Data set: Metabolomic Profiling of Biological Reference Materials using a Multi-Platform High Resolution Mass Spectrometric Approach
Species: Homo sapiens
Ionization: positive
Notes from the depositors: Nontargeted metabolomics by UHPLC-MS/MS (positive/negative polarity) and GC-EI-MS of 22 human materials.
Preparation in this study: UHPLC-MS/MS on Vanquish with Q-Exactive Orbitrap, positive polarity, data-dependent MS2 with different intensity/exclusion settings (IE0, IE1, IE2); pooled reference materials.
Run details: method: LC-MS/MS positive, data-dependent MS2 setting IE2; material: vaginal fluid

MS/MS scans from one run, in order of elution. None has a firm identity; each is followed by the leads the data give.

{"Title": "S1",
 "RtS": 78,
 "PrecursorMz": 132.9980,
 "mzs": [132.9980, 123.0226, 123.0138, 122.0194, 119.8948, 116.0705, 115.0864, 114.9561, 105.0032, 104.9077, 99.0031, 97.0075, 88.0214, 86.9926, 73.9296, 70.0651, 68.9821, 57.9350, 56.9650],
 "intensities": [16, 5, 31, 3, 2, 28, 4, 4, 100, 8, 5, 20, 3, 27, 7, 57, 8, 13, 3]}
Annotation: Probably not a sample metabolite as such: magnesium adduct ion, MgC2H5O5+. Estimated probability 0.75.

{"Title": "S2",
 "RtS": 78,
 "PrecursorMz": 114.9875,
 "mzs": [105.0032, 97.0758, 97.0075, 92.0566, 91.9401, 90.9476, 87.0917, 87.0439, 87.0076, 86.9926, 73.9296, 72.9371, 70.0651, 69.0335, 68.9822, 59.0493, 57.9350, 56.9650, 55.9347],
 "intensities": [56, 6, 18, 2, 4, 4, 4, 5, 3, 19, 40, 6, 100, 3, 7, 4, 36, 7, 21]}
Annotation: Probably not a sample metabolite as such: magnesium adduct ion, MgC2H3O4+. This scan alone may not settle the call. Estimated probability 0.82.

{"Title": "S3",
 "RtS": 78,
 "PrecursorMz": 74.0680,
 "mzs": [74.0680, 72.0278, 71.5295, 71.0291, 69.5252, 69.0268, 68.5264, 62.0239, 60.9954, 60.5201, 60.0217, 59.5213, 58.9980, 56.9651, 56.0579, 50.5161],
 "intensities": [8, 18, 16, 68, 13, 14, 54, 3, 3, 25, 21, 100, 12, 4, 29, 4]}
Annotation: Composition C4H9O+; not identified further. The selected precursor is its M+1 isotope peak.

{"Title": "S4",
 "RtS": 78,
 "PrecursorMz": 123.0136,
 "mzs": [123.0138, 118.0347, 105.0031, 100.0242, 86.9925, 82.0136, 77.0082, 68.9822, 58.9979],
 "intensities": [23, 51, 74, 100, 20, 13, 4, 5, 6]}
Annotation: Neutral losses: H2O to 105.0031, 2 H2O to 86.9925.

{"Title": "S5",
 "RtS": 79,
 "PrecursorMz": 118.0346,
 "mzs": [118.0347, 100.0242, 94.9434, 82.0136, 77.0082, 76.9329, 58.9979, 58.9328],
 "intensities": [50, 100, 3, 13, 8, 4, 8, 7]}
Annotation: Probably not a sample metabolite as such: magnesium adduct ion, MgC2H8NO3+. Estimated probability 0.90.

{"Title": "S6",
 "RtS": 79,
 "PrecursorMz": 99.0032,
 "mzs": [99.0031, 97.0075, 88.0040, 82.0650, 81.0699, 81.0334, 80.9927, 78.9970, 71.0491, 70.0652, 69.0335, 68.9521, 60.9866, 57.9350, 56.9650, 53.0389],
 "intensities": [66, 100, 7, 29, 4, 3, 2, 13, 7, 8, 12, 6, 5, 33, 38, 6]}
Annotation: Neutral losses: HF to 78.9970.

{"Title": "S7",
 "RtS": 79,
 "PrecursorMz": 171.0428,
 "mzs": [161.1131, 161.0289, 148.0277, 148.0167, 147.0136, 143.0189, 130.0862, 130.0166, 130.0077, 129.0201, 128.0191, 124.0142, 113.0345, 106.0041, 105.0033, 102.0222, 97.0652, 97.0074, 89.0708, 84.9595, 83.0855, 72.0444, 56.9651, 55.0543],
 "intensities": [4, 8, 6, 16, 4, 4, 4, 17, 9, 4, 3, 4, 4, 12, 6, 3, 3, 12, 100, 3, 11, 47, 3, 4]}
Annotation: Small ions: 89.0708 C3H9N2O+.

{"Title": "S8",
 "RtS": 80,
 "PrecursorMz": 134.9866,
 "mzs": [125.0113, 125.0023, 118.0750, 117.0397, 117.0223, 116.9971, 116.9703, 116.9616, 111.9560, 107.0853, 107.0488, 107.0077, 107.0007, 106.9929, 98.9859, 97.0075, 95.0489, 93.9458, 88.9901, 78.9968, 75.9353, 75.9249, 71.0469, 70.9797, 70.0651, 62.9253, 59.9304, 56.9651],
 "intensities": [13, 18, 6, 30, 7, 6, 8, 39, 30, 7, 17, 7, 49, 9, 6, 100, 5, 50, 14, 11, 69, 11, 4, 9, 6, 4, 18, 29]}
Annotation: Probably not a sample metabolite as such: calcium adduct ion, CaC4H3N2O+. Estimated probability 0.68.

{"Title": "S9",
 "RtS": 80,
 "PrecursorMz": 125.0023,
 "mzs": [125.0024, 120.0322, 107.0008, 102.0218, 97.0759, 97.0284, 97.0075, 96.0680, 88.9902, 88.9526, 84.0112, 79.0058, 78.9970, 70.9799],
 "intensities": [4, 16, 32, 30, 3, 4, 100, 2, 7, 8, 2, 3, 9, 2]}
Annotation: Probably not a sample metabolite as such: calcium adduct ion, CaC3H5N2O+. Estimated probability 0.58.

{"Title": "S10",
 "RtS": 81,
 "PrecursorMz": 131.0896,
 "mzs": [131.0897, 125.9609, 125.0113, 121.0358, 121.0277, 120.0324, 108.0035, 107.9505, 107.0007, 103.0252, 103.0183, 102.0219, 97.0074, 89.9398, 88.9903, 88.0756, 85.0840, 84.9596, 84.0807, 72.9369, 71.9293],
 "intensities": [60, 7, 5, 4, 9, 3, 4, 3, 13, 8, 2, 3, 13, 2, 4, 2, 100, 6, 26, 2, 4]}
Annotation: Composition C6H12NO2+; not identified further. The selected precursor is its M+1 isotope peak.

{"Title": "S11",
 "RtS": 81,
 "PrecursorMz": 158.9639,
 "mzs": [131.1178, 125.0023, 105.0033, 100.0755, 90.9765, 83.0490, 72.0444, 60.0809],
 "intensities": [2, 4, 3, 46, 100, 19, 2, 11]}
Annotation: Reads as inorganic or metal-containing ion. This scan alone may not settle the call. Estimated probability 0.78.

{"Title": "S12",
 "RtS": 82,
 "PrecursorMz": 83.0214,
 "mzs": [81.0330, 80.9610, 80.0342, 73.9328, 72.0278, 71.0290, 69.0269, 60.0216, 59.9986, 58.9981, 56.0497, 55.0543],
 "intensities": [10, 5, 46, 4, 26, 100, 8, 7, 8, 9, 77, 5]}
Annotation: Ion formula probably CH4N2NaO+. This scan alone may not settle the call.

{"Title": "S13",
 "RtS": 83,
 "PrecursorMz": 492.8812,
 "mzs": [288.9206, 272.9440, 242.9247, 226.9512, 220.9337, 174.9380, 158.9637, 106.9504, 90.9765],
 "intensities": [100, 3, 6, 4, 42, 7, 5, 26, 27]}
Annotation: Reads as inorganic or metal-containing ion. Estimated probability 0.80.

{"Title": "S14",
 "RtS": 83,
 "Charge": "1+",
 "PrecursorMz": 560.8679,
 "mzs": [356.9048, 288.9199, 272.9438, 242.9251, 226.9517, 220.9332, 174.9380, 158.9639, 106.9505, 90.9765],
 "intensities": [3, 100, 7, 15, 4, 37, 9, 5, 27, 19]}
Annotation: Reads as inorganic or metal-containing ion. Estimated probability 0.80.

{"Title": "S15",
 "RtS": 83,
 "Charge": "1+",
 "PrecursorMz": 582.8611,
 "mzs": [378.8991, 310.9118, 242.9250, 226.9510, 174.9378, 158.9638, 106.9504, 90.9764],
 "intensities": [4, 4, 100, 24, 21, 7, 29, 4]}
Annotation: Reads as inorganic or metal-containing ion. Estimated probability 0.80.

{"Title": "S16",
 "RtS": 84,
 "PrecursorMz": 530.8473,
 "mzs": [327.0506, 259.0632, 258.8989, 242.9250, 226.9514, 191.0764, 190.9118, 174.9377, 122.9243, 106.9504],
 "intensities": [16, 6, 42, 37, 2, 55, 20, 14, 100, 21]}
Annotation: Reads as inorganic or metal-containing ion. Estimated probability 0.80.
